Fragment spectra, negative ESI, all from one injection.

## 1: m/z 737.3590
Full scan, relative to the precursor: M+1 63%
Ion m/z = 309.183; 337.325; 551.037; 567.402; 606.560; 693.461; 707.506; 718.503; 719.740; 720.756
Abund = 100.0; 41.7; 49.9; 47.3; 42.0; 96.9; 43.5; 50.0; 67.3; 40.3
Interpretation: Tentative composition C34H57O17-. Much of the strong signal is not assigned to this ion. Retention 59.8 min. CE 35.

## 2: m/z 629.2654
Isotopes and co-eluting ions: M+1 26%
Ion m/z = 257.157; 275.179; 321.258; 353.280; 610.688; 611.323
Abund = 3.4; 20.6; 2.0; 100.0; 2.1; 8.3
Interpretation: Formula candidates: C37H39F2N2O3S- (score 0.40, explains 66%). Retention 59.8 min. CE 35.

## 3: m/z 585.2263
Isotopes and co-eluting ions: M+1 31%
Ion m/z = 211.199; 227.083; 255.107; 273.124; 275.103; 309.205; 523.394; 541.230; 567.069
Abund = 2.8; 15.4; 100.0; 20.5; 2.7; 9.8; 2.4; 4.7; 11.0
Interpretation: Formula candidates: C21H37N4O15- (score 0.38, explains 67%). Retention 59.9 min. CE 35.

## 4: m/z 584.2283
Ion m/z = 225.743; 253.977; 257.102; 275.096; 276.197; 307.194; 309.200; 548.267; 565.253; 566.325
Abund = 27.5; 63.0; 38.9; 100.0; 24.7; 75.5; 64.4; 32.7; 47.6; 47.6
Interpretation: No annotation. Retention 60.1 min. CE 35.

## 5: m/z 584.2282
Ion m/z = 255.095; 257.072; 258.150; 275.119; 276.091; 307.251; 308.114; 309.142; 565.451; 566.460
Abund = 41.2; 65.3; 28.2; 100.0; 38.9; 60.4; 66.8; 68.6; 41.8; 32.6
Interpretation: No annotation. Retention 60.1 min. CE 35.

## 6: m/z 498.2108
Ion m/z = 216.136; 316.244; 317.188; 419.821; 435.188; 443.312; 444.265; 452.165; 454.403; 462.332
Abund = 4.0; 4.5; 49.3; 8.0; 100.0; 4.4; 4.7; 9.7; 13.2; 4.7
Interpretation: Formula candidates: C20H37NO11P- (score 0.34, explains 41%). Retention 60.3 min. CE 35.

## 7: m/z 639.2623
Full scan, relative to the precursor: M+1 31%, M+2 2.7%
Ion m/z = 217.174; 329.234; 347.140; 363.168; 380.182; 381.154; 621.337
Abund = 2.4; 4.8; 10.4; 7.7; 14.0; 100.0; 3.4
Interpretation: Formula candidates: C34H38F3N4O3S- (score 0.28, explains 87%). Retention 60.4 min. CE 35.

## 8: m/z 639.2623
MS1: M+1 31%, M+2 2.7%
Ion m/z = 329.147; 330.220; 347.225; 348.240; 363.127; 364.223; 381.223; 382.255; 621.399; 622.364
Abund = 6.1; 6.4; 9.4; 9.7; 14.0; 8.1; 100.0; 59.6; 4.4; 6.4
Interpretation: Formula candidates: C34H38F3N4O3S- (score 0.31, explains 79%). Retention 60.4 min. CE 35.

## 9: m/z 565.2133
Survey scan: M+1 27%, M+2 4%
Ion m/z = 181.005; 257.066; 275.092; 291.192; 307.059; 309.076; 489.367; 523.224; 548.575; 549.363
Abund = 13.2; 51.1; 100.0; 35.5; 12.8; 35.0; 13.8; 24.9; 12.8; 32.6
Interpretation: Formula candidates: C18H38N4O14P- (score 0.32, explains 53%). Retention 60.5 min. CE 35.

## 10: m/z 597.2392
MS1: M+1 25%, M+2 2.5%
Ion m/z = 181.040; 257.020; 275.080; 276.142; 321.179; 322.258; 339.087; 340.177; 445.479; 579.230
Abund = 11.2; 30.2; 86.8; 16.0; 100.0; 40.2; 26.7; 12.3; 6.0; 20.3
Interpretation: Mass differences fit H2O to 579.230. Formula candidates: C33H36F3N2O3S- (score 0.43, explains 83%). Retention 61.2 min. CE 35.

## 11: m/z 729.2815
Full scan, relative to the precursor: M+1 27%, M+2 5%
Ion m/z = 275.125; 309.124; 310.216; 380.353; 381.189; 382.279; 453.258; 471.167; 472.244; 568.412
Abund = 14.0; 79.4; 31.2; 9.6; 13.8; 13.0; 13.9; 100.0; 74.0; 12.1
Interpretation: Formula candidates: C35H45N4O11S- (score 0.08, explains 85%). Retention 61.5 min. CE 35.

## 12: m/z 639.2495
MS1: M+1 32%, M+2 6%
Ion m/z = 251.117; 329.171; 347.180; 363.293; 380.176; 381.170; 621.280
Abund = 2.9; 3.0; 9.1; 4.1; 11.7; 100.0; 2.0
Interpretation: Formula candidates: C32H39N4O8S- (score 0.10, explains 82%). Retention 61.5 min. CE 35.

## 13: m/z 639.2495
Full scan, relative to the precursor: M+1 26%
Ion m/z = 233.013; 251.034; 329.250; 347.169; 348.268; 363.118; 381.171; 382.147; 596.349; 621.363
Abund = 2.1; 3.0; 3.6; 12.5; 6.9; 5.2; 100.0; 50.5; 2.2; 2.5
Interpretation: Formula candidates: C21H44N4O16P- (score 0.17, explains 80%). Retention 61.6 min. CE 35.

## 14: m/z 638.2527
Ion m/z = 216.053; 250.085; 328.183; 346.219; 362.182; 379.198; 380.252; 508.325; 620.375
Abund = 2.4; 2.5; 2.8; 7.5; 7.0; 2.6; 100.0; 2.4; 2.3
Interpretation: Not annotated. Retention 61.7 min. CE 35.

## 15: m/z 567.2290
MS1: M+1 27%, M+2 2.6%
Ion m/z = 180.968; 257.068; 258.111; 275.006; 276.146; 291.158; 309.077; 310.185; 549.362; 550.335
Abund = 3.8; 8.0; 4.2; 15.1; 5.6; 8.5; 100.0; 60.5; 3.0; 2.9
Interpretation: Formula candidates: C32H34F3N2O2S- (score 0.56, explains 83%). The first would be C32H35F3N2O2S as [M-H]-. Retention 61.8 min. CE 35.

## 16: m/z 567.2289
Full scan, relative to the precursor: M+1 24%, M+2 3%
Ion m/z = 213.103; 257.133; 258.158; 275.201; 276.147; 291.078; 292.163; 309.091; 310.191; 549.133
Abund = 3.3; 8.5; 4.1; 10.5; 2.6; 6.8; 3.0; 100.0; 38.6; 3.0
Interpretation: Formula candidates: C37H31N2O4- (score 0.36, explains 77%). Retention 61.8 min. CE 35.

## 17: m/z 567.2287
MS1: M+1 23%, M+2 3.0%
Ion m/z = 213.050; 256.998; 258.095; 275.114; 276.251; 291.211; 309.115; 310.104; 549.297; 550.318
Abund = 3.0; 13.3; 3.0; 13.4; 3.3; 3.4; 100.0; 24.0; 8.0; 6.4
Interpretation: Formula candidates: C35H33F2N2OS- (score 0.51, explains 69%); C32H34F3N2O2S- (score 0.48, explains 69%). The first would be C35H34F2N2OS as [M-H]-. Retention 62.6 min. CE 35.

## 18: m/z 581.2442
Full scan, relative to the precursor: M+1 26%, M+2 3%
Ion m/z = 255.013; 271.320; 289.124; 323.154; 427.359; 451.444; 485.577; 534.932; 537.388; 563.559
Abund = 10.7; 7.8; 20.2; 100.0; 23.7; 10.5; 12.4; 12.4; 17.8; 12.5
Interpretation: Formula candidates: C38H33N2O4- (score 0.16, explains 29%). Retention 62.7 min. CE 35.

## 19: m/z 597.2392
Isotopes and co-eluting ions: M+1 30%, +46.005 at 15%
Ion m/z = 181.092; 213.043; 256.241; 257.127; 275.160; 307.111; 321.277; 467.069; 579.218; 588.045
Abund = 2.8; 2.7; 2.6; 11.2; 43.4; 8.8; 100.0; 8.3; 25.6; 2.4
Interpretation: Formula candidates: C33H36F3N2O3S- (score 0.43, explains 60%). Retention 63.1 min. CE 35.

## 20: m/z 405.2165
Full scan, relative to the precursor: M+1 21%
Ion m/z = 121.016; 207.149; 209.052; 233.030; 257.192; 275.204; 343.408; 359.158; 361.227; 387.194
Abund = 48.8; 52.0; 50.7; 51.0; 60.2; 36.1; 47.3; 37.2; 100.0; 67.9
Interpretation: Mass differences fit CO2 to 361.227. Retention 63.2 min. CE 35.

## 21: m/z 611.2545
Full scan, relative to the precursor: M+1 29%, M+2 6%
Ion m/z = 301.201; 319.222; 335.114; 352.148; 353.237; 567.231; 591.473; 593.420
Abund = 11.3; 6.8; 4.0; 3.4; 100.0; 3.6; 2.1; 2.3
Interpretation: Formula candidates: C31H39N4O7S- (score 0.12, explains 82%). Retention 63.3 min. CE 35.

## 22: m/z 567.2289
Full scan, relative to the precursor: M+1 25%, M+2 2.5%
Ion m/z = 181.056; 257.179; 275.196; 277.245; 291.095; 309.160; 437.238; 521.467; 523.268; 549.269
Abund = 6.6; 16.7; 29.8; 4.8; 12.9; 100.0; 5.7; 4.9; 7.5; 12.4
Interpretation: Formula candidates: C32H34F3N2O2S- (score 0.50, explains 59%). Retention 63.6 min. CE 35.

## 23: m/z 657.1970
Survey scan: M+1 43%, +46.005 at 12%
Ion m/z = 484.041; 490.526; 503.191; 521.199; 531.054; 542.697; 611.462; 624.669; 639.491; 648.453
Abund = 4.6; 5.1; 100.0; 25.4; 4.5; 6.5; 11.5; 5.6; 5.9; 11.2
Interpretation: Formula candidates: C36H33O12- (score 0.37, explains 35%). Retention 64.0 min. CE 35.

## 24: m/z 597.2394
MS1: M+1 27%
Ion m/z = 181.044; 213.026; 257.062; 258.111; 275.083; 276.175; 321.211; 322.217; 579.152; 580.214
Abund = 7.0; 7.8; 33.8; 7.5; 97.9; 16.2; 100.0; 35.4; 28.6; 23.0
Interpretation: Mass differences fit NH3 to 580.214. Formula candidates: C30H37N4O7S- (score 0.16, explains 78%). Retention 64.5 min. CE 35.

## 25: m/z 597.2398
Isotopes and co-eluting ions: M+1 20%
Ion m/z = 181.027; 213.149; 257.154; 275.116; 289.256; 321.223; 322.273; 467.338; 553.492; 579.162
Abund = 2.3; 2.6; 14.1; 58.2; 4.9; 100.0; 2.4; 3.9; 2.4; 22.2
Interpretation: Formula candidates: C33H36F3N2O3S- (score 0.41, explains 74%). Retention 64.9 min. CE 35.

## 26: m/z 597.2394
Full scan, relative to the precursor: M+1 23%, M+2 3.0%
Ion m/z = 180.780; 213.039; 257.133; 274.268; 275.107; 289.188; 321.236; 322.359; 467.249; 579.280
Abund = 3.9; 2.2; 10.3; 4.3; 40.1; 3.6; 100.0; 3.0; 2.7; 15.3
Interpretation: Formula candidates: C33H36F3N2O3S- (score 0.43, explains 77%). Retention 64.9 min. CE 35.

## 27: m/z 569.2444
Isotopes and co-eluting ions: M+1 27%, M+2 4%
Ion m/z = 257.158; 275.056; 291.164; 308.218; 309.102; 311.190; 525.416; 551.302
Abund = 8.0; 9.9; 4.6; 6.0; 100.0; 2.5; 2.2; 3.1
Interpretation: Formula candidates: C29H37N4O6S- (score 0.08, explains 76%). Retention 65.1 min. CE 35.

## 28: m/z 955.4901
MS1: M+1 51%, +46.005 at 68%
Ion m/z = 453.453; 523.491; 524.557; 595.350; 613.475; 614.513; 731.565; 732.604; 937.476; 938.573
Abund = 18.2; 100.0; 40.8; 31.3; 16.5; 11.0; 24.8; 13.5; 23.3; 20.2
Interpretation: Tentative composition C48H75O19-. Much of the strong signal is not assigned to this ion. Retention 65.1 min. CE 35.

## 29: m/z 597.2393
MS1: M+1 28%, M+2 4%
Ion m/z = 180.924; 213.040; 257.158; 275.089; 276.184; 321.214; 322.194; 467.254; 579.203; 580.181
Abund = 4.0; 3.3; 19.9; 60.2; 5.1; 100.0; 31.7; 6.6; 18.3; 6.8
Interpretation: Formula candidates: C30H37N4O7S- (score 0.08, explains 80%). Retention 65.2 min. CE 35.

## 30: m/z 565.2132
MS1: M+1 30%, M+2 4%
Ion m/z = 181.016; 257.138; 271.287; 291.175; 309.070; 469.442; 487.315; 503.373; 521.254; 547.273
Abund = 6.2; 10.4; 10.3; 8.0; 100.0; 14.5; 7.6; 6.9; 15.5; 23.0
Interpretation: Formula candidates: C18H38N4O14P- (score 0.10, explains 44%). Retention 65.4 min. CE 35.

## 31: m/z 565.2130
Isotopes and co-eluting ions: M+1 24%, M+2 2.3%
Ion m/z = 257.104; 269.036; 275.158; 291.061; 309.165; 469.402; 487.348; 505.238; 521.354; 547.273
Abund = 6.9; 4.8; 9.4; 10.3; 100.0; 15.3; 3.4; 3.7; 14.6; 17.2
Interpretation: Formula candidates: C32H32F3N2O2S- (score 1.00, explains 59%). Retention 65.4 min. CE 35.

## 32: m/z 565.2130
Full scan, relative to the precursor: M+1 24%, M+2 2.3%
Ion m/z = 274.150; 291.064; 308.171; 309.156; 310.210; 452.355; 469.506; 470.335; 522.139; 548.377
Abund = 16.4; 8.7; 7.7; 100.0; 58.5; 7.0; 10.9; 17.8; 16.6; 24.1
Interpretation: Unassigned. Retention 65.5 min. CE 35.

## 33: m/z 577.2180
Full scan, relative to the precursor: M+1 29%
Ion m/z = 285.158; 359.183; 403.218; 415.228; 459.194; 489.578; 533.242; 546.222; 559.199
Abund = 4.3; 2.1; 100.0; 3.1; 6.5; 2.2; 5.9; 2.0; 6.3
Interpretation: Formula candidates: C31H33N2O9- (score 0.22, explains 55%). Retention 65.8 min. CE 35.

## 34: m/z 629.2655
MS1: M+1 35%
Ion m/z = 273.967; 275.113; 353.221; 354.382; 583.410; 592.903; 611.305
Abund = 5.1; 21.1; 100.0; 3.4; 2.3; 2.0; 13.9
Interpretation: Formula candidates: C34H40F3N2O4S- (score 0.49, explains 67%). Retention 65.9 min. CE 35.

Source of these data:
Listed for the study as a whole: Petroselinum crispum, blank sample
Instrument: LTQ-FT (Thermo Fisher Scientific)
This injection: cultivar: Paramount; organism: Petroselinum crispum; treatment: cultivation shelf grown, 15N labeled; tissue: root
Project: LC-MS analysis of parsley
Accession: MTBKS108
